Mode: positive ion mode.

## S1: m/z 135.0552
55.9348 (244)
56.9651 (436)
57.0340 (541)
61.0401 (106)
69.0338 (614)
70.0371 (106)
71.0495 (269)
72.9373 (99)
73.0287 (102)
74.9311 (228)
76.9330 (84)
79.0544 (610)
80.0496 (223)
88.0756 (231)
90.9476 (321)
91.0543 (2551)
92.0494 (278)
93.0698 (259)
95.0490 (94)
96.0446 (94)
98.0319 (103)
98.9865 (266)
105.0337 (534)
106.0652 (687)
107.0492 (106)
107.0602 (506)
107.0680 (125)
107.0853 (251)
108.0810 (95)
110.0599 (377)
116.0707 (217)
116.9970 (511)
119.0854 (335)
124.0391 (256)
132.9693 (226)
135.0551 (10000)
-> Ion formula C7H7N2O+; adduct and structure open. It comes off at 0.1 min.

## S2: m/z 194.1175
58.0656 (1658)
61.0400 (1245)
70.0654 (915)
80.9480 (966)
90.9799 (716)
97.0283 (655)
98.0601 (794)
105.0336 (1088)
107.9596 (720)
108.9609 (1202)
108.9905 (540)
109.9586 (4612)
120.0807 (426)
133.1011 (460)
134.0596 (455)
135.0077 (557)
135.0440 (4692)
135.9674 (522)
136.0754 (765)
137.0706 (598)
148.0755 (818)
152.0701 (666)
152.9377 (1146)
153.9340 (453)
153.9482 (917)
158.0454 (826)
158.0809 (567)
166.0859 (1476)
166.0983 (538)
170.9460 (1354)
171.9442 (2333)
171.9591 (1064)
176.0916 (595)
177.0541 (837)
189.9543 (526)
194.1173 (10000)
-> Likely formula C11H15NO2 ([M+H]+, ion C11H16NO2+). It comes off at 0.2 min.

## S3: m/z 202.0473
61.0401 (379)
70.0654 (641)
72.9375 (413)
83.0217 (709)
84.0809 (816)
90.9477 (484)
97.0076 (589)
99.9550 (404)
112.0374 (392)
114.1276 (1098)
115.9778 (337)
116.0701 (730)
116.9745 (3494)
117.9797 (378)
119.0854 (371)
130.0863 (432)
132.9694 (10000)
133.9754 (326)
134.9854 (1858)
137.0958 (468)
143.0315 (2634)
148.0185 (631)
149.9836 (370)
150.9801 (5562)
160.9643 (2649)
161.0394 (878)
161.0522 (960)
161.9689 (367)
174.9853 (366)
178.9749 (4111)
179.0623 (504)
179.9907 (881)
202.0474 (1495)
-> Best ion formula, uncertain: C9H9NNaO3+. Another ion of the same compound would help confirm this. Some main peaks are unassigned, so the spectrum may be mixed. It comes off at 0.2 min.

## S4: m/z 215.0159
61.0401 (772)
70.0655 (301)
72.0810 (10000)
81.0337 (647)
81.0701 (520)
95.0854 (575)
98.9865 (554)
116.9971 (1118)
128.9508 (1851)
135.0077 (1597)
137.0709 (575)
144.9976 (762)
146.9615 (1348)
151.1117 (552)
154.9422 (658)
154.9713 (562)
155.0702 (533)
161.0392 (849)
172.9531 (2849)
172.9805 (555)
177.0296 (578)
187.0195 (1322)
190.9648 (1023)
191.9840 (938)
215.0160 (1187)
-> Best ion formula, uncertain: C6H8NaO7+. The call may need more than this one scan. Some main peaks are unassigned, so the spectrum may be mixed. It comes off at 0.3 min.

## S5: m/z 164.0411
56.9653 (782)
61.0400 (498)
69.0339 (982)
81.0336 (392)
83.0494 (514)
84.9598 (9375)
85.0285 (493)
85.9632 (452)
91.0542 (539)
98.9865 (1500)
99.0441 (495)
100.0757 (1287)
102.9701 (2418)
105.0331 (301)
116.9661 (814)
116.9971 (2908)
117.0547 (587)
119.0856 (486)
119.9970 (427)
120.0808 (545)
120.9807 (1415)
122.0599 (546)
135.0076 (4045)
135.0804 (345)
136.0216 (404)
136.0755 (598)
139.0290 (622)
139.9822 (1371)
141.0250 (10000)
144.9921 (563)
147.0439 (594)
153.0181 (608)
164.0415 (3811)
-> Low-mass fragments fit 91.0542 C7H7+. No formula scored well. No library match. It comes off at 0.1 min.

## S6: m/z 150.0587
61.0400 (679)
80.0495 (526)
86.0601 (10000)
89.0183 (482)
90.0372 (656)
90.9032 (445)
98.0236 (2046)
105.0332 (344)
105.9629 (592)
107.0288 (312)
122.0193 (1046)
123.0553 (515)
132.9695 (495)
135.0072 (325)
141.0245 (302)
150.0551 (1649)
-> Likely formula C5H11NO2S ([M+H]+, ion C5H12NO2S+). A better scan would help confirm this. It comes off at 0.3 min.
Structure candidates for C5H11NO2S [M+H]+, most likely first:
  0.46 Methionine, CSCCC(N)C(=O)O
  0.54 not listed
Peaks:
  90.0372 C3H8NS+ loss of C2H4O2
  86.0601 C4H8NO+ loss of CH4OS
  80.0495 C5H6N+ loss of H6O2S

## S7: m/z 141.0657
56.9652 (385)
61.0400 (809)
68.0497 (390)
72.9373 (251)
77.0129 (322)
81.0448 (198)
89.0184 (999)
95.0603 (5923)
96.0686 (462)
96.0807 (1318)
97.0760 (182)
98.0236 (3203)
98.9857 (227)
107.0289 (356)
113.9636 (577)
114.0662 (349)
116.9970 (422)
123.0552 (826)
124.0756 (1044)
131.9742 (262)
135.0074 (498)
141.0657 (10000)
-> Likely formula C6H8N2O2 ([M+H]+, ion C6H9N2O2+). It comes off at 0.3 min.
Peaks:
  141.0657 precursor
  123.0552 C6H7N2O+ loss of H2O
  98.0236 C4H4NO2+ loss of C2H5N
  95.0603 C5H7N2+ loss of CH2O2
  77.0129 C4HN2+ loss of C2H8O2
  68.0497 C4H6N+ loss of C2H3NO2

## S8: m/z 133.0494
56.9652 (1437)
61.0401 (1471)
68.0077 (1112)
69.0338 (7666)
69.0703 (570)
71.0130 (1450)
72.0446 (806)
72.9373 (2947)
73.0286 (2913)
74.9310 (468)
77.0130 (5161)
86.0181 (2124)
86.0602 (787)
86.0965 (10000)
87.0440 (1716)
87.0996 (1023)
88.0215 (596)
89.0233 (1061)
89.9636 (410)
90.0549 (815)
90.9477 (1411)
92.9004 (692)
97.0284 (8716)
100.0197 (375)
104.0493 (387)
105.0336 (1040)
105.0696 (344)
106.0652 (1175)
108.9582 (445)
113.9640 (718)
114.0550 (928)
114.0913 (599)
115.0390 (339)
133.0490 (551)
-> Mass differences fit 2 H2O to 97.0284, CH2O2 to 87.0440, C2H4O2 to 73.0286, CH2O2 + H2O to 69.0338. Low-mass fragments fit 89.0233 C3H5O3+, 87.0440 C4H7O2+, 73.0286 C3H5O2+, 72.0446 C3H6NO+, 71.0130 C3H3O2+, 69.0338 C4H5O+. No formula scored well. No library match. It comes off at 0.2 min.

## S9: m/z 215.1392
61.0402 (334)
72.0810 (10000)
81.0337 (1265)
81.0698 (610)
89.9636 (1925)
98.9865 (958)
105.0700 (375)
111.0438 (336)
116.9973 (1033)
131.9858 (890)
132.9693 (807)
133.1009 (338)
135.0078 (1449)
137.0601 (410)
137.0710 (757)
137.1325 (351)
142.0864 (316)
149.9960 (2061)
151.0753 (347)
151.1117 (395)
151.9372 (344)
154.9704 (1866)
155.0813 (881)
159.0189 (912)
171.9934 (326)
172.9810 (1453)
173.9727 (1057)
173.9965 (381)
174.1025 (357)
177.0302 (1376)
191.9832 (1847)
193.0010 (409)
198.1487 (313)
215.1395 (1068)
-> Best ion formula, uncertain: C10H19N2O3+. A better scan would help confirm this. Some main peaks are unassigned, so the spectrum may be mixed. It comes off at 0.2 min.

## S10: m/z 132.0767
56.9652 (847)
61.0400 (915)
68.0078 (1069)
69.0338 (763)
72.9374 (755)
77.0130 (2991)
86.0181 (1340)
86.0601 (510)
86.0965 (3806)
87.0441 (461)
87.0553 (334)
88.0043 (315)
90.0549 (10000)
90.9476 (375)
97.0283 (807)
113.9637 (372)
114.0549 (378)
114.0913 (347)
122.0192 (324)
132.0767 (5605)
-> Tentatively Creatine, CN(CC(=O)O)C(=N)N (C4H9N3O2, [M+H]+). Class: Carboxylic acids and derivatives. A better scan would help confirm this. It comes off at 0.3 min.
Structure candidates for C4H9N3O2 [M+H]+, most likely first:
  0.67 Creatine, CN(CC(=O)O)C(=N)N
  0.33 not listed
Peaks:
  132.0767 precursor
  90.0549 C3H8NO2+ loss of CH2N2

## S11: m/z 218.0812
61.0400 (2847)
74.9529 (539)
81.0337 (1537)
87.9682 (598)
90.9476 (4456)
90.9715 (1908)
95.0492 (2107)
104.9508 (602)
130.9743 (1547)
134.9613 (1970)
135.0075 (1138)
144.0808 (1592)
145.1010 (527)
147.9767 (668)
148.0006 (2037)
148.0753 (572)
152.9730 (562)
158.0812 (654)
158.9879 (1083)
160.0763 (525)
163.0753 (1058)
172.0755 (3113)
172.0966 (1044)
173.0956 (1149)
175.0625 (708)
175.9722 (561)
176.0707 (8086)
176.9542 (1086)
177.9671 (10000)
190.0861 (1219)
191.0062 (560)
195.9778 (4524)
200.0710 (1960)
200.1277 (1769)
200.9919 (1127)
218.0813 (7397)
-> Best ion formula, uncertain: C12H12NO3+. Some main peaks are unassigned, so the spectrum may be mixed. It comes off at 0.1 min.

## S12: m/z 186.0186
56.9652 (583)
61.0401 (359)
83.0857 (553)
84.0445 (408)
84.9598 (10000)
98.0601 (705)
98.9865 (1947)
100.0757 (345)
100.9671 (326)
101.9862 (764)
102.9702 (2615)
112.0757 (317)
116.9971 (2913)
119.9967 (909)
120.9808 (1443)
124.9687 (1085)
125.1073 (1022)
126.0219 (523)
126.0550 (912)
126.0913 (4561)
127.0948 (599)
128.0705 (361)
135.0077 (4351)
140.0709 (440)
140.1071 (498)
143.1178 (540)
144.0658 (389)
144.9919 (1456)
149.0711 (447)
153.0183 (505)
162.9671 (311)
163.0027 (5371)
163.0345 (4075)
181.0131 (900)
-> No formula scored well. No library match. It comes off at 0.3 min.

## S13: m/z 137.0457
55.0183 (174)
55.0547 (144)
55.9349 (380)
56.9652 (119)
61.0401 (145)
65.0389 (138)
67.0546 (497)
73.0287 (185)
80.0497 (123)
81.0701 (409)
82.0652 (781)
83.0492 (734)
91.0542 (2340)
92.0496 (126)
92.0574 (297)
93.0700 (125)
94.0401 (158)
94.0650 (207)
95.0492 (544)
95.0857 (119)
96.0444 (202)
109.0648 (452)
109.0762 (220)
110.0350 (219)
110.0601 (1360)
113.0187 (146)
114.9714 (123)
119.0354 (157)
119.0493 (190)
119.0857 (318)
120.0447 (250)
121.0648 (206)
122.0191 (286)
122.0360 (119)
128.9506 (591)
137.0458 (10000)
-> Best ion formula, uncertain: C5H5N4O+. It comes off at 0.3 min.

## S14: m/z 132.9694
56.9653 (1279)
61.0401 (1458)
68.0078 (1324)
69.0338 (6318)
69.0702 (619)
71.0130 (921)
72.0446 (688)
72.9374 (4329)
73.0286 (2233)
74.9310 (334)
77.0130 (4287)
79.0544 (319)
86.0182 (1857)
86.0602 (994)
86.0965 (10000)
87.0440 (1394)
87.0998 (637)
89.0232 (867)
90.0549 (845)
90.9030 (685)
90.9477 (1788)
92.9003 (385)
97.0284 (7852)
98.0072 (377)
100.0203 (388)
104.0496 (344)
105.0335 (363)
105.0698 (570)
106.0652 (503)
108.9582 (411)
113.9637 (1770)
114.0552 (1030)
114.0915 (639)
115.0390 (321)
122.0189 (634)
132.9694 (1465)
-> No formula scored well. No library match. It comes off at 0.2 min.

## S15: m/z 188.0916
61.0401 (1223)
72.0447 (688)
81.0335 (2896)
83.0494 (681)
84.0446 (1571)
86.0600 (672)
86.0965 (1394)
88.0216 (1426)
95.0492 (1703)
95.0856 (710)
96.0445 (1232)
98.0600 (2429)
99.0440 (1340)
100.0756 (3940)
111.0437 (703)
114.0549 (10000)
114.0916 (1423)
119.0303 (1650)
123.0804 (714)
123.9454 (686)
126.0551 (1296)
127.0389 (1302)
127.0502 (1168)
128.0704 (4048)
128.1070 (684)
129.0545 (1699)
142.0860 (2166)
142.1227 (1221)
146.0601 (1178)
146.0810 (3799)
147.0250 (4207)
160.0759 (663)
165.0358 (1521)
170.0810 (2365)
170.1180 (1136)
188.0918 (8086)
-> Likely formula C8H13NO4 ([M+H]+, ion C8H14NO4+). It comes off at 0.1 min.
Peaks:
  188.0918 precursor
  170.0810 C8H12NO3+ loss of H2O
  146.0810 C6H12NO3+ loss of C2H2O
  142.0860 C7H12NO2+ loss of CH2O2
  129.0545 C6H9O3+ loss of C2H5NO
  128.0704 C6H10NO2+ loss of C2H4O2
  127.0389 C6H7O3+ loss of C2H7NO
  126.0551 C6H8NO2+ loss of C2H6O2
  114.0916 C6H12NO+ loss of C2H2O3
  114.0549 C5H8NO2+ loss of C3H6O2
  111.0437 C6H7O2+ loss of C2H7NO2
  100.0756 C5H10NO+ loss of C3H4O3
  99.0440 C5H7O2+ loss of C3H7NO2
  98.0600 C5H8NO+ loss of C3H6O3
  96.0445 C5H6NO+ loss of C3H8O3
  95.0856 C7H11+ loss of CH3NO4
  95.0492 C6H7O+ loss of C2H7NO3
  86.0965 C5H12N+ loss of C3H2O4
  86.0600 C4H8NO+ loss of C4H6O3
  84.0446 C4H6NO+ loss of C4H8O3
  83.0494 C5H7O+ loss of C3H7NO3
  81.0335 C5H5O+ loss of C3H9NO3
  72.0447 C3H6NO+ loss of C5H8O3

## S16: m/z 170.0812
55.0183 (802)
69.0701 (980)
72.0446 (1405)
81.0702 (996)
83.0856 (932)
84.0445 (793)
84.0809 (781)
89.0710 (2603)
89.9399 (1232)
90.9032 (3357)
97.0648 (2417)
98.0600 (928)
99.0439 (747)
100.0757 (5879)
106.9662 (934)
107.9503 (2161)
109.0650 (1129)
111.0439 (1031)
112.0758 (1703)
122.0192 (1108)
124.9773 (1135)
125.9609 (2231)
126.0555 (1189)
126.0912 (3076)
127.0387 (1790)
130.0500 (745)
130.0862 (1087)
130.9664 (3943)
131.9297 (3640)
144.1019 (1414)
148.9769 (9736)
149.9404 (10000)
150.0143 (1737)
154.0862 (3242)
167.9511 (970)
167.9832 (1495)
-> Best ion formula, uncertain: C8H12NO3+. A better scan would help confirm this. Some main peaks are unassigned, so the spectrum may be mixed. It comes off at 0.2 min.

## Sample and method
Instrument: Q Exactive
Run type: blank
Method: C18 RP-UHPLC, positive mode, Q Exactive
Dataset: IIN - Seed Urine Data
